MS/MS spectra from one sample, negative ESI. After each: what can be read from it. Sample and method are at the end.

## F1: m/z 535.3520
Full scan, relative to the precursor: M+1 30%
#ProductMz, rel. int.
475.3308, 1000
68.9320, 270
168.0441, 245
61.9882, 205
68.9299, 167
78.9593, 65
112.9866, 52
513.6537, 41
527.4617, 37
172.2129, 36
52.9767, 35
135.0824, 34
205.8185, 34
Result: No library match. Ranked ion formulas (unconfirmed): C26H52N2O7P- 0.60. Assuming C26H52N2O7P-: main product ions: 475.3308 C24H48N2O5P-, 168.0441 C4H11NO4P-, 78.9593 O3P-. Losses from the precursor: C2H4O2 to 475.3308. Elutes at 252 s. Energy setting: 30.

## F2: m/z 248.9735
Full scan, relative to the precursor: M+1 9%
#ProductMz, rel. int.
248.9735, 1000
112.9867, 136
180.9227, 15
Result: Likely inorganic or metal-containing ion. Elutes at 244 s. Energy setting: 30.

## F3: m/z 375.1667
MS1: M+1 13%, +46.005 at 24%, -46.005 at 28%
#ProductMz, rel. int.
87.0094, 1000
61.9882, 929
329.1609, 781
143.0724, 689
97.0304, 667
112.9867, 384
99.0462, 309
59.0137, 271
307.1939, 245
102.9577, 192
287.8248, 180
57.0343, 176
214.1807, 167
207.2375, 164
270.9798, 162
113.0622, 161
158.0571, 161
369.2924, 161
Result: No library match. No formula scored well. Losses from the precursor: CH2O2 to 329.1609. Small ions: 87.0094 C3H3O3-, 59.0137 C2H3O2-, 57.0343 C3H5O-. Elutes at 254 s. Energy setting: 30.

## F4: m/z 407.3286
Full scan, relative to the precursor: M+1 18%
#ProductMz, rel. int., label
407.3285, 1000, C24H43N2O3- (precursor)
145.0992, 154, C6H13N2O2-
61.9883, 73, 
69.9523, 26, 
57.0343, 12, C3H5O-
96.9611, 11, 
87.0093, 11, C3H3O3-
112.9870, 6, 
72.9935, 6, C2HO3-
328.9209, 6, 
232.0071, 6, 
88.9599, 5, 
99.8993, 5, 
372.3679, 5, 
380.0927, 5, 
113.0621, 5, 
275.1099, 5, 
Result: Best ion formula, uncertain: C24H43N2O3-. Likely class: Carboxylic acids and derivatives. Elutes at 220 s. Energy setting: 30.

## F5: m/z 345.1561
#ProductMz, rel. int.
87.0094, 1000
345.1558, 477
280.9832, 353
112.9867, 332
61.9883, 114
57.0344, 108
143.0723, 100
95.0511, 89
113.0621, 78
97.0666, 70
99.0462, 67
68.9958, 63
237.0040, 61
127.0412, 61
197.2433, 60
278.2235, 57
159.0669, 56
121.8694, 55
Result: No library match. No formula scored well. Small ions: 143.0723 C7H11O3-, 97.0666 C6H9O-, 95.0511 C6H7O-, 87.0094 C3H3O3-, 57.0344 C3H5O-. The spectrum may be mixed. Elutes at 226 s. Energy setting: 30.

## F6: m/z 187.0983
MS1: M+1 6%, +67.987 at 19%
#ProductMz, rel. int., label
125.0982, 1000, C8H13O- (CH2O3 lost)
187.0983, 963, C9H15O4- (precursor)
143.0723, 328, C7H11O3- (C2H4O lost)
125.0618, 74, C7H9O2- (C2H6O2 lost)
59.0137, 73, C2H3O2- (C7H12O2 lost)
126.1016, 73, 
87.0093, 58, C3H3O3- (C6H12O lost)
169.0879, 45, C9H13O3- (H2O lost)
99.9268, 39, 
97.0669, 39, 
129.0568, 37, 
119.0359, 37, 
57.0343, 34, 
115.9217, 29, 
73.0296, 27, 
169.0515, 26, 
85.0300, 24, 
Result: Best ion formula, uncertain: C9H15O4-. The call may need more than this one scan. Elutes at 247 s. Energy setting: 30.

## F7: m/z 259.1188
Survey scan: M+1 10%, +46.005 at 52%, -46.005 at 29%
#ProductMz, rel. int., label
87.0094, 1000, C3H3O3- (C9H16O3 lost)
259.1188, 648, C12H19O6- (precursor)
59.0137, 607, C2H3O2-
174.9996, 232, 
146.9396, 220, 
99.0463, 166, 
111.0827, 138, 
57.0343, 121, C3H5O-
154.9934, 100, 
153.0929, 96, C9H13O2- (C3H6O4 lost)
215.0931, 84, C10H15O5- (C2H4O lost)
78.9593, 75, 
97.0669, 73, C6H9O- (C6H10O5 lost)
127.0411, 46, C6H7O3- (C6H12O3 lost)
61.9882, 43, 
155.0722, 41, C8H11O3- (C4H8O3 lost)
95.0511, 40, C6H7O- (C6H12O5 lost)
143.0721, 39, 
Result: Best ion formula, uncertain: C12H19O6-. Elutes at 247 s. Energy setting: 30.

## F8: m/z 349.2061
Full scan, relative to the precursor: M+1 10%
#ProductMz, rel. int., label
80.9656, 1000, HO3S-
61.9882, 143, 
349.2058, 91, C17H33O5S- (precursor)
112.9869, 39, 
71.0139, 26, 
134.9770, 23, 
Result: Best ion formula, uncertain: C17H33O5S-. Elutes at 245 s. Energy setting: 30.

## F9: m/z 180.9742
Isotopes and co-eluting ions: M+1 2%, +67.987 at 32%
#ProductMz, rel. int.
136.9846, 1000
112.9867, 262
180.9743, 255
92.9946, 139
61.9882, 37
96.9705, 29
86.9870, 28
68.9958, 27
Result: Likely inorganic or metal-containing ion. Elutes at 251 s. Energy setting: 30.

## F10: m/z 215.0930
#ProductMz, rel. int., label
215.0930, 1000, C10H15O5- (precursor)
171.1036, 577, C9H15O3- (CO2 lost)
59.0137, 318, C2H3O2- (C8H12O3 lost)
197.1188, 225, 
153.1295, 218, 
87.0094, 179, C3H3O3- (C7H12O2 lost)
153.0930, 156, C9H13O2- (CH2O3 lost)
125.0983, 119, C8H13O- (C2H2O4 lost)
71.0139, 118, C3H3O2- (C7H12O3 lost)
113.0618, 114, C6H9O2- (C4H6O3 lost)
111.0461, 110, C6H7O2- (C4H8O3 lost)
57.0343, 93, C3H5O- (C7H10O4 lost)
73.0296, 92, C3H5O2- (C7H10O3 lost)
97.0669, 67, C6H9O- (C4H6O4 lost)
127.0774, 64, C7H11O2- (C3H4O3 lost)
111.0825, 62, C7H11O- (C3H4O4 lost)
99.0461, 59, C5H7O2- (C5H8O3 lost)
197.0824, 36, C10H13O4- (H2O lost)
Result: Best ion formula, uncertain: C10H15O5-. The spectrum may be mixed. Elutes at 242 s. Energy setting: 30.

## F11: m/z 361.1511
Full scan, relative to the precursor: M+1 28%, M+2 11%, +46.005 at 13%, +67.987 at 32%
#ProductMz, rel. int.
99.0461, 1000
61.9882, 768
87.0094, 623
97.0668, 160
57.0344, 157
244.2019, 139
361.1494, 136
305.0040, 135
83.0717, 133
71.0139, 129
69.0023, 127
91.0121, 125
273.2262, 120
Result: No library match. No formula scored well. Small ions: 87.0094 C3H3O3-, 71.0139 C3H3O2-, 57.0344 C3H5O-. Elutes at 226 s. Energy setting: 30.

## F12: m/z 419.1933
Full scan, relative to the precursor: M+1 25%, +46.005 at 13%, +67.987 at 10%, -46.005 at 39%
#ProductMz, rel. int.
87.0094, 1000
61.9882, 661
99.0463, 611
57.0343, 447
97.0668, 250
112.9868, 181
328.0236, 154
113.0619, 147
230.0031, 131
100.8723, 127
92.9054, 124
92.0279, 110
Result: Reads as magnesium adduct ion (MgC18H34NO6Cl-). Elutes at 226 s. Energy setting: 30.

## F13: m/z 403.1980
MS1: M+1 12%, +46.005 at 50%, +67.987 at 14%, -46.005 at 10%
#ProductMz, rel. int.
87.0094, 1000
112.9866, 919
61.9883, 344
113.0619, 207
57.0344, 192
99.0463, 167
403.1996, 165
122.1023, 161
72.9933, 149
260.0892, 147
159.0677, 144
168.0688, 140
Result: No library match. No formula scored well. Small ions: 159.0677 C8H7N4-, 87.0094 C3H3O3-, 72.9933 C2HO3-, 57.0344 C3H5O-. Elutes at 245 s. Energy setting: 30.

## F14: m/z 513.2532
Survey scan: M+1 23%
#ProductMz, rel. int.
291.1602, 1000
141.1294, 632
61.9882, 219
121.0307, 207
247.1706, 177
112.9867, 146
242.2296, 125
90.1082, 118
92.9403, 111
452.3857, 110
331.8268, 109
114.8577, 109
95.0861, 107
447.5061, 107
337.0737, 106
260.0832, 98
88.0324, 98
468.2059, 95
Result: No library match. No formula scored well. Small ions: 141.1294 C9H17O-, 95.0861 C7H11-. Elutes at 217 s. Energy setting: 30.

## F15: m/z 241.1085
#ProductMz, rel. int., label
241.1085, 1000, C12H17O5- (precursor)
197.1553, 666, 
173.0462, 632, C7H9O5- (C5H8 lost)
87.0093, 585, C3H3O3- (C9H14O2 lost)
197.1193, 388, C11H17O3- (CO2 lost)
59.0137, 288, C2H3O2- (C10H14O3 lost)
57.0344, 264, C3H5O- (C9H12O4 lost)
153.0929, 238, C9H13O2- (C3H4O3 lost)
157.0090, 193, 
220.9850, 182, 
127.0409, 181, C6H7O3- (C6H10O2 lost)
61.9882, 171, 
85.0301, 166, C4H5O2- (C8H12O3 lost)
111.0463, 107, 
99.0462, 95, C5H7O2- (C7H10O3 lost)
196.9850, 91, 
155.0362, 81, 
223.1345, 79, 
Result: Best ion formula, uncertain: C12H17O5-. Another ion of the same compound would help confirm this. The spectrum may be mixed. Elutes at 240 s. Energy setting: 30.

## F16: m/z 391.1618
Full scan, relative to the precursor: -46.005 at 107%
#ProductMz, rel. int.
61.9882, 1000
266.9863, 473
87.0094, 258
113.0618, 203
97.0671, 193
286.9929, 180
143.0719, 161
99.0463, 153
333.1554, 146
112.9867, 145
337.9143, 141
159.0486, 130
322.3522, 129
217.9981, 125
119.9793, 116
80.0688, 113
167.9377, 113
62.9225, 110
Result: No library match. No formula scored well. Small ions: 143.0719 C7H11O3-, 87.0094 C3H3O3-. Elutes at 254 s. Energy setting: 30.

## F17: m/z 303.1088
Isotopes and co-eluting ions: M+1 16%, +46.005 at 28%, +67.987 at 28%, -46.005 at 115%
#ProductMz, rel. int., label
87.0095, 1000, C3H3O3-
69.0638, 889, 
303.1084, 879, C13H19O8- (precursor)
61.9882, 579, 
59.0136, 485, C2H3O2-
99.0462, 477, C5H7O2-
57.0344, 257, C3H5O-
97.0667, 205, C6H9O-
69.0653, 204, 
155.0723, 189, C8H11O3- (C5H8O5 lost)
257.1038, 172, C12H17O6- (CH2O2 lost)
195.1032, 172, C11H15O3- (C2H4O5 lost)
112.9865, 171, 
89.0251, 156, C3H5O3-
137.0617, 154, C8H9O2- (C5H10O6 lost)
198.9991, 138, 
113.0618, 137, C6H9O2- (C7H10O6 lost)
145.0513, 135, C6H9O4- (C7H10O4 lost)
Result: Best ion formula, uncertain: C13H19O8-. Elutes at 247 s. Energy setting: 30.

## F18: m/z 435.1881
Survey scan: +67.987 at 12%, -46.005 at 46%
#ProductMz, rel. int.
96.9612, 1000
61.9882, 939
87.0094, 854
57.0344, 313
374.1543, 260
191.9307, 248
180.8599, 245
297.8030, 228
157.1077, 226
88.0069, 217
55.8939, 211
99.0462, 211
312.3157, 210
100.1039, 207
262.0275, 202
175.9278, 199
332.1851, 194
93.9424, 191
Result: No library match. No formula scored well. Small ions: 87.0094 C3H3O3-, 57.0344 C3H5O-. Elutes at 244 s. Energy setting: 30.

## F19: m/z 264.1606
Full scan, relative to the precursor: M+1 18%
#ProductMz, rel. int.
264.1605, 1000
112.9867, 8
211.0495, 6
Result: Best ion formula, uncertain: C15H22NO3-. This scan alone may not settle the call. Elutes at 249 s. Energy setting: 30.

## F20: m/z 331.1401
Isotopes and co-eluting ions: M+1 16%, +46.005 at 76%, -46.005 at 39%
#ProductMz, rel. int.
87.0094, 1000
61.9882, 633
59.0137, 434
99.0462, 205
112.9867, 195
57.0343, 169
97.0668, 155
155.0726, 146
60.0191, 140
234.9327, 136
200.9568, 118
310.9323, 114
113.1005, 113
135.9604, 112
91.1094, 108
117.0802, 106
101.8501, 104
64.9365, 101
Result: Best ion formula, uncertain: C15H23O8-. Elutes at 221 s. Energy setting: 30.

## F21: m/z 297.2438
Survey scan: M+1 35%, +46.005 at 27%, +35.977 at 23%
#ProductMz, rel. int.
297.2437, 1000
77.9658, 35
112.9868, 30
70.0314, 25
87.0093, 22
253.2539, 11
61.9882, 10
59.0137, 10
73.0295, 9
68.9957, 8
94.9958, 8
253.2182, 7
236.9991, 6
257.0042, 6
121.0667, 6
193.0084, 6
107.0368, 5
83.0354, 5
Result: Best ion formula, uncertain: C18H33O3-. Elutes at 247 s. Energy setting: 30.

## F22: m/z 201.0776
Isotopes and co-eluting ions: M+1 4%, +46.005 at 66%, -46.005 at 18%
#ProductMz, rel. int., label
87.0094, 1000, C3H3O3- (C6H10O2 lost)
201.0776, 722, C9H13O5- (precursor)
139.1139, 444, 
113.0619, 316, 
183.1034, 232, 
57.0344, 228, C3H5O- (C6H8O4 lost)
59.0137, 214, C2H3O2- (C7H10O3 lost)
68.9812, 178, 
127.0410, 164, C6H7O3- (C3H6O2 lost)
99.0463, 151, 
157.0879, 139, C8H13O3- (CO2 lost)
116.9296, 122, 
103.0047, 107, C3H3O4- (C6H10O lost)
139.0776, 96, 
143.0358, 90, C6H7O4- (C3H6O lost)
83.0507, 87, C5H7O- (C4H6O4 lost)
183.0667, 81, C9H11O4- (H2O lost)
99.9269, 80, 
Result: Best ion formula, uncertain: C9H13O5-. Elutes at 240 s. Energy setting: 30.

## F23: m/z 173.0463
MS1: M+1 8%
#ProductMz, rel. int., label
173.0463, 1000, C7H9O5- (precursor)
111.0826, 594, 
155.0359, 399, C7H7O4- (H2O lost)
129.0568, 359, C6H9O3- (CO2 lost)
87.0094, 321, C3H3O3- (C4H6O2 lost)
111.0462, 246, C6H7O2- (CH2O3 lost)
85.0301, 149, C4H5O2- (C3H4O3 lost)
59.0137, 127, C2H3O2- (C5H6O3 lost)
129.0932, 105, 
57.0344, 99, C3H5O- (C4H4O4 lost)
145.0516, 81, C6H9O4- (CO lost)
68.9338, 71, 
73.0295, 52, C3H5O2- (C4H4O3 lost)
83.0507, 51, C5H7O- (C2H2O4 lost)
85.0665, 44, C5H9O- (C2O4 lost)
71.0139, 42, C3H3O2- (C4H6O3 lost)
115.0411, 41, C5H7O3- (C2H2O2 lost)
99.0462, 38, C5H7O2- (C2H2O3 lost)
Result: Ion formula C7H9O5-; adduct and structure open. Elutes at 252 s. Energy setting: 30.

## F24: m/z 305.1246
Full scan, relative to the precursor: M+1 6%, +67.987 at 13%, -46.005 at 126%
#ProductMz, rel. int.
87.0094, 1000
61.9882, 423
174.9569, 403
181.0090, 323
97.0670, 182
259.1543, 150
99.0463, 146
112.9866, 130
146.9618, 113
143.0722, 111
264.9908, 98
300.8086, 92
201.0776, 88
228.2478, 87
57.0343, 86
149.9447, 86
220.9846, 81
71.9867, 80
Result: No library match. No formula scored well. Losses from the precursor: C6H10O5 to 143.0722. Small ions: 143.0722 C7H11O3-, 87.0094 C3H3O3-, 57.0343 C3H5O-. Elutes at 244 s. Energy setting: 30.

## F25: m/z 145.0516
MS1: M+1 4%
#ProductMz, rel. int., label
115.9218, 1000, 
87.0094, 651, C3H3O3- (C3H6O lost)
83.0507, 318, C5H7O- (CH2O3 lost)
101.0618, 266, C5H9O2- (CO2 lost)
145.0516, 206, C6H9O4- (precursor)
127.0411, 154, C6H7O3- (H2O lost)
116.9220, 66, 
57.0344, 42, C3H5O- (C3H4O3 lost)
116.9295, 32, 
99.0825, 26, 
59.0137, 24, 
80.9962, 21, 
Result: Best ion formula, uncertain: C6H9O4-. Elutes at 240 s. Energy setting: 30.

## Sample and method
Sample origin: Homo sapiens
Acquired on: Thermo Q Exactive Orbitrap
Preparation in this study: Cells scraped, lipids extracted with methanol/MTBE/water, upper phase dried; reversed-phase C18 LC on Thermo Q Exactive Orbitrap with positive/negative polarity switching.
Material: pancreatic cancer cells
Strain: MiaPaCa-2
Extract: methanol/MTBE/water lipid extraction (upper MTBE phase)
This injection: chromatography: Reversed phase; Cadenza CD-C18 HPLC column (3.0 μm) 2.0 mm i.d. x 150 mm length (Imtakt, CD025)
Project: The effects of cystine limitation stress adaptation (CLSA) to lipidomics changes in pancreatic cancer cells
Accession: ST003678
